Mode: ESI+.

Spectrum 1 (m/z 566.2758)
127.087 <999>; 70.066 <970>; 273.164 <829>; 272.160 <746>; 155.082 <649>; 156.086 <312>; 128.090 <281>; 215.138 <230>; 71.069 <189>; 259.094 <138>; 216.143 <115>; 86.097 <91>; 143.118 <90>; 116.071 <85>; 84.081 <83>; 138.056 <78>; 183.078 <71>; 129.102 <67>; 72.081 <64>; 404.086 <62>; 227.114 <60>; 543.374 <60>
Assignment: Low-mass fragments fit 155.082 C7H11N2O2+, 143.118 C7H15N2O+, 129.102 C6H13N2O+, 127.087 C6H11N2O+, 116.071 C5H10NO2+, 84.081 C5H10N+. Observed at 3.0 min.

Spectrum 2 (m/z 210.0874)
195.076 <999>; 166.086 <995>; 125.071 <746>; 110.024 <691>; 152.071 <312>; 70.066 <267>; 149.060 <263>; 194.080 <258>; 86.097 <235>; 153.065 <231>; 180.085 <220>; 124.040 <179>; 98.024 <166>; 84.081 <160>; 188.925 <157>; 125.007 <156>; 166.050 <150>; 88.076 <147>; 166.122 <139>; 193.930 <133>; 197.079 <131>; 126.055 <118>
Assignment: Best ion formula, uncertain: C9H12N3O3+. This spectrum alone may not be enough to confirm it. Observed at 3.2 min.

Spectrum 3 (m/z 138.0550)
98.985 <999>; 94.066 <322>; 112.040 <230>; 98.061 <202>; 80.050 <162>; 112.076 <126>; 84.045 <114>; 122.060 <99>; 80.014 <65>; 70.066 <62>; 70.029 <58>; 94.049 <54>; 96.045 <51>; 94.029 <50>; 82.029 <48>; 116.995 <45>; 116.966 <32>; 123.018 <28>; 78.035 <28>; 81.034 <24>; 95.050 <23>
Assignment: Composition C7H8NO2+; not identified further. Possibly formed in the source. Much of the strong signal is not assigned to this ion. Observed at 3.3 min.

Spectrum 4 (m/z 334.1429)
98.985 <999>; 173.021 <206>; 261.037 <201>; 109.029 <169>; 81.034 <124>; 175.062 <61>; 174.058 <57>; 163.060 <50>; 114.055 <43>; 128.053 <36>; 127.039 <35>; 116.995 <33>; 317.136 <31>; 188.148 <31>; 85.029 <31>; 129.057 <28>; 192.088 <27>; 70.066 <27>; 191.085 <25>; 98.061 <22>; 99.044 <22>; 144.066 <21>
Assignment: Low-mass fragments fit 163.060 C6H11O5+, 109.029 C6H5O2+. Observed at 3.1 min.

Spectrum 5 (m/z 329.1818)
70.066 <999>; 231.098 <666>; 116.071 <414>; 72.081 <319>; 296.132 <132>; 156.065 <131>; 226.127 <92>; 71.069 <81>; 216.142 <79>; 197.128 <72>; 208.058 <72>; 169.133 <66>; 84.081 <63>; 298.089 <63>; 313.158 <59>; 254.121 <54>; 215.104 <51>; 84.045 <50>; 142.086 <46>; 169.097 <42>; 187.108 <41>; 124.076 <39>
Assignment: Low-mass fragments fit 169.133 C9H17N2O+, 156.065 C7H10NO3+, 116.071 C5H10NO2+, 84.081 C5H10N+. Observed at 3.1 min.

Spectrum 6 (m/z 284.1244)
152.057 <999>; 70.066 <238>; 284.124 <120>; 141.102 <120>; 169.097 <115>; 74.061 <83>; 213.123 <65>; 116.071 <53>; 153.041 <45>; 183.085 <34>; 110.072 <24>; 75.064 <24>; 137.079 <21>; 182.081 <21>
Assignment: Low-mass fragments fit 169.097 C8H13N2O2+, 141.102 C7H13N2O+, 116.071 C5H10NO2+. Observed at 3.0 min.

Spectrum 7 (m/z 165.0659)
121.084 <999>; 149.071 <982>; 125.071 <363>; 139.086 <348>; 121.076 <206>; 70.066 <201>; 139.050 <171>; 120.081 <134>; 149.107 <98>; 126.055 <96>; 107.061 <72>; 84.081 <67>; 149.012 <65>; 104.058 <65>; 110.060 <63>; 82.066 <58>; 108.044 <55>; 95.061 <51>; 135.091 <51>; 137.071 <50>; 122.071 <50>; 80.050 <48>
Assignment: Best ion formula, uncertain: C8H9N2O2+. Observed at 3.0 min.

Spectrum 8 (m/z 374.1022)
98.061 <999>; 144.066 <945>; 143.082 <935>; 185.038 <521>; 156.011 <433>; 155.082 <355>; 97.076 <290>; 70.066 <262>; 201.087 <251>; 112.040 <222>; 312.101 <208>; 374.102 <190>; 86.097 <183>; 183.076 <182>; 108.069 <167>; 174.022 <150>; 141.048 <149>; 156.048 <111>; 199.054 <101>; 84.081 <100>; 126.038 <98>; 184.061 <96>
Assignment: Tentatively Deacetylcephalosporin C, NC(CCCC(=O)NC1C(=O)N2C(C(=O)O)=C(CO)CSC12)C(=O)O or a related isomer (C14H19N3O7S, [M+H]+). Estimated probability 0.50. Observed at 3.3 min.
Assigned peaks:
- 374.102: C14H20N3O7S+ (precursor)
- 312.101: C13H18N3O4S+ (loss of CH2O3)
- 201.087: C8H13N2O4+
- 199.054: C8H11N2O2S+
- 185.038: C7H9N2O2S+
- 184.061: C8H10NO4+
- 183.076: C8H11N2O3+
- 174.022: C6H8NO3S+
- 156.048: C7H10NOS+
- 156.011: C6H6NO2S+
- 155.082: C7H11N2O2+
- 144.066: C6H10NO3+
- 143.082: C6H11N2O2+
- 141.048: C6H9N2S+
- 126.038: C6H8NS+
- 112.040: C5H6NO2+
- 108.069: C6H8N2+•
- 98.061: C5H8NO+
- 97.076: C5H9N2+
- 86.097: C5H12N+
- 84.081: C5H10N+
- 70.066: C4H8N+
Candidates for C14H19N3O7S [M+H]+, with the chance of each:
- Deacetylcephalosporin C, NC(CCCC(=O)NC1C(=O)N2C(C(=O)O)=C(CO)CSC12)C(=O)O (23%)
- C=C1CSC(C(NC(=O)CCCC(N)C(=O)O)C(=O)O)N=C1C(=O)O (4%)
- not listed (73%)

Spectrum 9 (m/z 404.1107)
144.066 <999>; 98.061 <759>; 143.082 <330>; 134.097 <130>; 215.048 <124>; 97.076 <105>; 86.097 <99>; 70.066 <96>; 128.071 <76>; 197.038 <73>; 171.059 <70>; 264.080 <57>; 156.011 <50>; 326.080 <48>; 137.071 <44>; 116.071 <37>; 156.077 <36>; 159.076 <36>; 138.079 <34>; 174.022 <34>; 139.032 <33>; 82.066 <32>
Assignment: Tentatively COC1(NC(=O)CCCC(N)C(=O)O)C(=O)N2C(C(=O)O)=C(CO)CSC21 or a related isomer (C15H21N3O8S, [M+H]+). Estimated probability 0.51. Observed at 3.2 min.
Assigned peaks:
- 326.080: C13H16N3O5S+ (loss of C2H6O3)
- 264.080: C12H14N3O2S+
- 215.048: C8H11N2O3S+
- 197.038: C8H9N2O2S+
- 171.059: C7H11N2OS+
- 156.011: C6H6NO2S+
- 144.066: C6H10NO3+
- 143.082: C6H11N2O2+
- 137.071: C7H9N2O+
- 134.097: C9H12N+
- 128.071: C6H10NO2+
- 98.061: C5H8NO+
- 97.076: C5H9N2+
- 86.097: C5H12N+
- 70.066: C4H8N+
Candidates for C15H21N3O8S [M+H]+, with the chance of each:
- COC1(NC(=O)CCCC(N)C(=O)O)C(=O)N2C(C(=O)O)=C(CO)CSC21 (32%)
- not listed (68%)

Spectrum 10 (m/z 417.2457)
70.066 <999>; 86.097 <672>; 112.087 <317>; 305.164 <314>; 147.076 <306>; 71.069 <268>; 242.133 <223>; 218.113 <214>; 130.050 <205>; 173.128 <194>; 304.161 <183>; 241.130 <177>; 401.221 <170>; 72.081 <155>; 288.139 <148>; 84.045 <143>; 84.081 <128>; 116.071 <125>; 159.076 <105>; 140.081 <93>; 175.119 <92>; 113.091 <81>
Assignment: Low-mass fragments fit 173.128 C8H17N2O2+, 147.076 C5H11N2O3+, 140.081 C6H10N3O+, 130.050 C5H8NO3+, 116.071 C5H10NO2+, 112.087 C5H10N3+, 86.097 C5H12N+, 84.081 C5H10N+, 84.045 C4H6NO+. Possible markers: 86.097 (leucine or isoleucine immonium). Observed at 3.1 min.

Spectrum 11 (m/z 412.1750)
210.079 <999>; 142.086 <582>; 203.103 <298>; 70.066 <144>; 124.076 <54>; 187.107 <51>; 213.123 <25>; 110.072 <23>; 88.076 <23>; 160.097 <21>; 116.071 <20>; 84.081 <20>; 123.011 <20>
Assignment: Low-mass fragments fit 142.086 C7H12NO2+, 124.076 C7H10NO+. Observed at 3.1 min.

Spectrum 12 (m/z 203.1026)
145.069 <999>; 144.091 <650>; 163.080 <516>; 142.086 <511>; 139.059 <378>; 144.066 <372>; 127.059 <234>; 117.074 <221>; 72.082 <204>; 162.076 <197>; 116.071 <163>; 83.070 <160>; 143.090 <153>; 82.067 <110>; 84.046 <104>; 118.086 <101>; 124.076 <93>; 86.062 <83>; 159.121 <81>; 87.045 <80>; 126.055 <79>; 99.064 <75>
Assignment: Best ion formula, uncertain: C8H15N2O4+. Another ion of the same compound would help confirm this. Much of the strong signal is not assigned to this ion. Observed at 3.1 min.

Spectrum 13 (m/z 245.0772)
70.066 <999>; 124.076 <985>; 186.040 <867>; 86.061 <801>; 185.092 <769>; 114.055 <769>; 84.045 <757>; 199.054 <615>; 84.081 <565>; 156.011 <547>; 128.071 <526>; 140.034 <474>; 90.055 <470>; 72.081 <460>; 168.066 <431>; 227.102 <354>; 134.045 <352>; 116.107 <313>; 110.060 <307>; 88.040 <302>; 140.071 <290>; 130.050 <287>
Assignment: Low-mass fragments fit 168.066 C8H10NO3+, 140.071 C7H10NO2+, 140.034 C6H6NO3+, 130.050 C5H8NO3+, 128.071 C6H10NO2+, 114.055 C5H8NO2+, 110.060 C6H8NO+, 90.055 C3H8NO2+, 88.040 C3H6NO2+, 86.061 C4H8NO+, 84.081 C5H10N+, 84.045 C4H6NO+. Possible markers: 84.081 (lysine or pipecolate immonium), 84.045 (glutamate or glutamine fragment). Observed at 3.3 min.

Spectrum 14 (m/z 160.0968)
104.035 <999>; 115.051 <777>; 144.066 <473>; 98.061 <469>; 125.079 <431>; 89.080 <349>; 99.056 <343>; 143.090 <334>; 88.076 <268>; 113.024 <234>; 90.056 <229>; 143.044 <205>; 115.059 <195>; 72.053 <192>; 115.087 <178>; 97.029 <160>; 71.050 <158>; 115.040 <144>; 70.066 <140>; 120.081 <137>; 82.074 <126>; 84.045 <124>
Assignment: Ion C7H14NO3+, likely [M+H]+ of C7H13NO3; structure open. Much of the strong signal is not assigned to this ion. Observed at 3.2 min.

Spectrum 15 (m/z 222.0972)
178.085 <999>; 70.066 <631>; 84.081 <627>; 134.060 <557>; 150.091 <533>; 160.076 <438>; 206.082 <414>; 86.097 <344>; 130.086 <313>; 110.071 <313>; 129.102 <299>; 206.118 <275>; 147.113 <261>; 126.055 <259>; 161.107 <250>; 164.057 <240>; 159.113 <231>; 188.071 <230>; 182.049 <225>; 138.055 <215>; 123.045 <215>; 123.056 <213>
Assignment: Ion C8H16NO6+, likely [M+H]+ of C8H15NO6; structure open. Observed at 3.1 min.

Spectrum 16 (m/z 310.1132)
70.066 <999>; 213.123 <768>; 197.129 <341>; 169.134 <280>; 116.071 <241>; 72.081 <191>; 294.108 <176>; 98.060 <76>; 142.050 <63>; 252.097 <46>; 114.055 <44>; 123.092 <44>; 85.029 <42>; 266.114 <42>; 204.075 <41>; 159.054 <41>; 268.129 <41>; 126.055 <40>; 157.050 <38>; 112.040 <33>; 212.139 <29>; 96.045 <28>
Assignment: Best ion formula, uncertain: C11H20NO9+. This scan alone may not settle the call. Much of the strong signal is not assigned to this ion. Observed at 3.3 min.

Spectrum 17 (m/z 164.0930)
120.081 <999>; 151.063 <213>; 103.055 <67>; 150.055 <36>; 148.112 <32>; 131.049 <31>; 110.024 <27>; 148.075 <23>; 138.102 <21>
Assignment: Low-mass fragments fit 120.081 C8H10N+, 103.055 C8H7+. Possible markers: 120.081 (phenylalanine immonium). Observed at 3.2 min.

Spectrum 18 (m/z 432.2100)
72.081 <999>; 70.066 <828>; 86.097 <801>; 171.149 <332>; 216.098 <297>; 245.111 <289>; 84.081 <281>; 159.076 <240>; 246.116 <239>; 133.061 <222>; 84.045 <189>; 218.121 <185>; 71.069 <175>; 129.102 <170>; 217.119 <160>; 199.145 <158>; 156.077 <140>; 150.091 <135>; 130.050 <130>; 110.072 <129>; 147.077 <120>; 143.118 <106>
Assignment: Low-mass fragments fit 171.149 C9H19N2O+, 159.076 C6H11N2O3+, 156.077 C6H10N3O2+, 150.091 C9H12NO+, 147.077 C5H11N2O3+, 143.118 C7H15N2O+, 130.050 C5H8NO3+, 129.102 C6H13N2O+, 110.072 C5H8N3+, 86.097 C5H12N+, 84.081 C5H10N+. Possible markers: 86.097 (leucine or isoleucine immonium), 84.081 (lysine or pipecolate immonium). Observed at 3.0 min.

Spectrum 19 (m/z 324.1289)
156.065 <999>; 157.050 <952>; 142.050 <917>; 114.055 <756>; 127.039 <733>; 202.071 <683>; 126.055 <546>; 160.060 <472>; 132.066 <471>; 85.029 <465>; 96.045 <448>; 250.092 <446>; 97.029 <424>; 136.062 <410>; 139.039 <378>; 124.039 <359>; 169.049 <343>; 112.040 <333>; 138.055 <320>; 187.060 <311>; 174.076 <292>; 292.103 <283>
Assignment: Best ion formula, uncertain: C12H22NO9+. Estimated probability 0.81. Observed at 3.2 min.
Assigned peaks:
- 292.103: C11H18NO8+ (loss of CH4O)
- 250.092: C9H16NO7+ (loss of C3H6O2)
- 202.071: C8H12NO5+
- 187.060: C8H11O5+
- 174.076: C7H12NO4+
- 169.049: C8H9O4+
- 160.060: C6H10NO4+
- 157.050: C7H9O4+
- 156.065: C7H10NO3+
- 142.050: C6H8NO3+
- 139.039: C7H7O3+
- 138.055: C7H8NO2+
- 132.066: C5H10NO3+
- 127.039: C6H7O3+
- 126.055: C6H8NO2+
- 124.039: C6H6NO2+
- 114.055: C5H8NO2+
- 112.040: C5H6NO2+
- 97.029: C5H5O2+
- 96.045: C5H6NO+
- 85.029: C4H5O2+

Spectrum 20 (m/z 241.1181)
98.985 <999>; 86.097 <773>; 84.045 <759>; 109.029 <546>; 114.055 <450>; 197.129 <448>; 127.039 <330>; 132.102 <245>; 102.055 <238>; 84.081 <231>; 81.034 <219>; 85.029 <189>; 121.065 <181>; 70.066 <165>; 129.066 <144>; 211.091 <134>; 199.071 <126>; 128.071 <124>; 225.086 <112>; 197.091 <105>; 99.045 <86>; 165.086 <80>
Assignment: Composition C11H17N2O4+; not identified further. Estimated probability 0.97. Observed at 3.2 min.
Assigned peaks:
- 199.071: C8H11N2O4+ (loss of C3H6)
- 197.129: C10H17N2O2+ (loss of CO2)
- 132.102: C6H14NO2+
- 129.066: C5H9N2O2+
- 128.071: C6H10NO2+
- 127.039: C6H7O3+
- 121.065: C8H9O+
- 114.055: C5H8NO2+
- 109.029: C6H5O2+
- 102.055: C4H8NO2+
- 99.045: C5H7O2+
- 86.097: C5H12N+
- 85.029: C4H5O2+
- 84.081: C5H10N+
- 84.045: C4H6NO+
- 81.034: C5H5O+
- 70.066: C4H8N+

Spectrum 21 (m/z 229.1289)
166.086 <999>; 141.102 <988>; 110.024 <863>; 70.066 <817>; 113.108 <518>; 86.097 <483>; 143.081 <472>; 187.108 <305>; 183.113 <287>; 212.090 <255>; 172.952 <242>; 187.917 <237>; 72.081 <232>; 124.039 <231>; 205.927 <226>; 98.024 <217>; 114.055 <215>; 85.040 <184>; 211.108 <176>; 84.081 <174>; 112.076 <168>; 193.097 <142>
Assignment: Candidate ion formulas, none certain: C9H17N4O3+ 0.09. Low-mass fragments fit 143.081 C6H11N2O2+, 141.102 C7H13N2O+, 124.039 C6H6NO2+, 114.055 C5H8NO2+, 113.108 C6H13N2+, 112.076 C6H10NO+, 110.024 C5H4NO2+, 98.024 C4H4NO2+, 86.097 C5H12N+, 85.040 C3H5N2O+, 84.081 C5H10N+. Possible markers: 86.097 (leucine or isoleucine immonium), 84.081 (lysine or pipecolate immonium). Observed at 3.1 min.

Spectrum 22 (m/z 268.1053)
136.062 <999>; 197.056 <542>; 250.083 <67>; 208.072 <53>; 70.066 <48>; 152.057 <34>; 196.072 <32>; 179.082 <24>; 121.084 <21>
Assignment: Likely Cn1ncc2c(-n3ncc4c(N)ncnc43)ncnc21 (C11H9N9, [M+H]+). Class: Pyrazolopyrimidines. Estimated probability 0.70. Observed at 3.2 min.
Assigned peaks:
- 136.062: C5H6N5+
Candidates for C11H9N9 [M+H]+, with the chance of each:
- Cn1ncc2c(-n3ncc4c(N)ncnc43)ncnc21 (70%)
- not listed (30%)

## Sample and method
Organism or sample type: Streptomyces clavuligerus
Study design: Streptomyces clavuligerus wild type and strains overexpressing frr, rpsL or rpsL variants (K88E, L90K, R94G) were grown on solid media and extracted with methanol or ethyl acetate. Untargeted LC-MS/MS and molecular networking were used to find specialized metabolites, including ones from silent gene clusters.
Sample metadata: genotype: wild type; strain: ATCC 27064
Data set: Streptomyces clavuligerus Lab
Accession: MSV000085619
